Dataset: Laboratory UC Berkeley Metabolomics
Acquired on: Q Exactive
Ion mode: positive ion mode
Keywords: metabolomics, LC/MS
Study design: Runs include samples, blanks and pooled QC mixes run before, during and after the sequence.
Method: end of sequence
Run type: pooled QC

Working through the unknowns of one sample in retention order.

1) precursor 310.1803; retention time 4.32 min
52.0077 (43), 58.0656 (215, C3H8N+), 64.0540 (42), 69.0075 (51), 72.9557 (52), 88.0757 (999, C4H10NO+), 89.0601 (49), 90.9766 (160), 101.0600 (51, C5H9O2+), 106.9506 (127), 107.9668 (70), 123.0416 (62), 124.1170 (54), 130.1087 (49), 242.9659 (54)
Ion formula probably C20H24NO2+. Estimated probability 0.83.

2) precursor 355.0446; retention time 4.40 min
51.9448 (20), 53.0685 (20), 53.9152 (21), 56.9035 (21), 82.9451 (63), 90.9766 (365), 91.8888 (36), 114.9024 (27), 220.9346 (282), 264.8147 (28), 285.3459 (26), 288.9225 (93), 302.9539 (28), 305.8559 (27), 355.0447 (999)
Reads as inorganic or metal-containing ion. Estimated probability 0.80.

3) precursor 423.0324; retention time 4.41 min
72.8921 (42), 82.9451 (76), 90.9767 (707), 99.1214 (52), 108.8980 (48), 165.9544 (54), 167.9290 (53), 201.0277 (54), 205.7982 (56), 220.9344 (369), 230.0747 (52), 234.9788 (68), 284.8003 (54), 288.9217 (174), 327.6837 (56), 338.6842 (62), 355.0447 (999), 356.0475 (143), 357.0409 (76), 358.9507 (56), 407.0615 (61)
Reads as inorganic or metal-containing ion. Estimated probability 0.80.

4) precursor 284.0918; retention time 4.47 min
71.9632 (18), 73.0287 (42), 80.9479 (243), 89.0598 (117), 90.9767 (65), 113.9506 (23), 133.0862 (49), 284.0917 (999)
Composition C16H14NO4+; not identified further. This ion alone may not settle the call.

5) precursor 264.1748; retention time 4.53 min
70.0654 (110, C4H8N+), 91.0542 (869, C7H7+ benzyl/tropylium), 92.0575 (54), 105.0700 (666, C8H9+), 106.0733 (54), 117.0700 (606, C9H9+), 118.0733 (61), 128.9537 (114), 129.0702 (58, C10H9+), 155.0856 (189, C12H11+), 178.0780 (54), 179.0860 (72, C14H11+), 191.0859 (309, C15H11+), 192.0882 (39), 205.1017 (120, C16H13+ from *C=C1c2ccccc2CCc2ccccc21), 218.1092 (126, C17H14+•), 233.1325 (999, C18H17+), 234.1358 (209), 264.1747 (951, C19H22N+ (precursor))
[M+H]+ of C19H21N, probably Nortriptyline, CNCCC=C1c2ccccc2CCc2ccccc21. Likely class: Dibenzocycloheptenes. Estimated probability 0.74.
Structure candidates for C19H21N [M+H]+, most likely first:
  Nortriptyline, CNCCC=C1c2ccccc2CCc2ccccc21 74%
  something else 26%

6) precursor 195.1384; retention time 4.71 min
58.0655 (70), 73.0286 (195, C3H5O2+), 83.9298 (95), 85.0649 (70, C5H9O+), 85.9455 (74), 89.0597 (999), 90.0630 (68), 93.0699 (74, C7H9+), 95.0855 (68, C7H11+), 107.0856 (78, C8H11+), 109.1012 (81, C8H13+), 111.0805 (104, C7H11O+), 113.9638 (190), 121.1015 (360, C9H13+), 122.1048 (82), 125.9644 (79), 126.9723 (112), 131.9512 (112), 131.9746 (89), 133.0863 (258), 135.0443 (77), 137.0964 (628, C9H13O+), 149.1326 (134, C11H17+), 149.9618 (91), 153.1386 (66), 172.9777 (126), 177.1275 (177, C12H17O+), 195.1387 (184, C12H19O2+ (precursor))
Ion C12H19O2+, likely [M+H]+ of C12H18O2; structure open. Estimated probability 0.88.

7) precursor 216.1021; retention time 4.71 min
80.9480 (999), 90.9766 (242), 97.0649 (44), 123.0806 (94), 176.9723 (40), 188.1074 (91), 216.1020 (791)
Ion formula probably C13H14NO2+. This ion alone may not settle the call. Much of the strong signal is not assigned to this ion.

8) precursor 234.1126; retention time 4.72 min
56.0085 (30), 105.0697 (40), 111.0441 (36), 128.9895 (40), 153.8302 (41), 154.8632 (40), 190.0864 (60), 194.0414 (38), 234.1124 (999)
Ion formula probably C13H16NO3+.

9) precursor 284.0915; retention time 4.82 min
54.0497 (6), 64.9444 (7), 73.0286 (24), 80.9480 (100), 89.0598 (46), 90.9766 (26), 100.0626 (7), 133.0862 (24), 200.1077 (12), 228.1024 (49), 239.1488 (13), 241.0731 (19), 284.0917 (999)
Low-mass fragments fit 133.0862 C6H13O3+, 89.0598 C4H9O2+, 73.0286 C3H5O2+. Often a marker: 133.0862 (polyethylene glycol unit), 89.0598 (polyethylene glycol unit); isomers are possible.

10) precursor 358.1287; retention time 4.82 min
90.9766 (54), 91.8880 (47), 97.0648 (38), 173.2190 (31), 240.1026 (31), 266.0811 (285, C16H12NO3+), 267.0845 (77), 284.0924 (171, C16H14NO4+), 285.0955 (41), 312.0866 (812, C17H14NO5+), 313.0899 (178), 330.0973 (999, C17H16NO6+), 331.1007 (202)
Ion C19H20NO6+, likely [M+H]+ of C19H19NO6; structure open. Estimated probability 0.88.
Structure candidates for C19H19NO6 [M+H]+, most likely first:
  CCOC(=O)c1cn2c(cc1=O)-c1cc3c(cc1CC2)OCC(O)CO3 10%
  something else 90%

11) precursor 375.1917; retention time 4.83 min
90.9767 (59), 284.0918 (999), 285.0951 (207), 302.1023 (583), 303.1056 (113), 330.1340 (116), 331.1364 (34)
Ion formula probably C20H27N2O5+. Much of the strong signal is not assigned to this ion.

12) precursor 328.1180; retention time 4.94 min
282.0760 (241, C16H12NO4+), 283.0795 (37), 284.0917 (300, C16H14NO4+), 300.0866 (999, C16H14NO5+), 301.0901 (173), 302.1027 (173, C16H16NO5+)
Ion C18H18NO5+, likely [M+H]+ of C18H17NO5; structure open. This scan alone may not settle the call. Estimated probability 0.87.

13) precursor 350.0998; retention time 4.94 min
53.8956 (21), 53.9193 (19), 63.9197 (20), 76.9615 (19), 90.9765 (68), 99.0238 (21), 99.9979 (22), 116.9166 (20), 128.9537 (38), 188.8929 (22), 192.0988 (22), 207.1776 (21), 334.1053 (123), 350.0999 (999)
Composition C18H17NNaO5+; not identified further. This ion alone may not settle the call.

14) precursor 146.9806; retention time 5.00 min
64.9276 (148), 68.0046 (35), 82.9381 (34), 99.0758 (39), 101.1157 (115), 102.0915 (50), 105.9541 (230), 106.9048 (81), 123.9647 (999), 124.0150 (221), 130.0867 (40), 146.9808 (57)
Reads as inorganic or metal-containing ion. Estimated probability 0.80.

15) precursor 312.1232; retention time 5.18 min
51.9144 (41), 69.0702 (51, C5H9+), 90.9766 (229), 107.9667 (69), 120.9578 (42), 158.9637 (61), 170.8627 (55), 210.0917 (101, C14H12NO+), 211.7928 (53), 266.0812 (999, C16H12NO3+), 267.0844 (149), 277.2168 (68), 284.0917 (658, C16H14NO4+), 285.0954 (105)
Ion C18H18NO4+, likely [M+H]+ of C18H17NO4; structure open. This scan alone may not settle the call. Estimated probability 0.87.
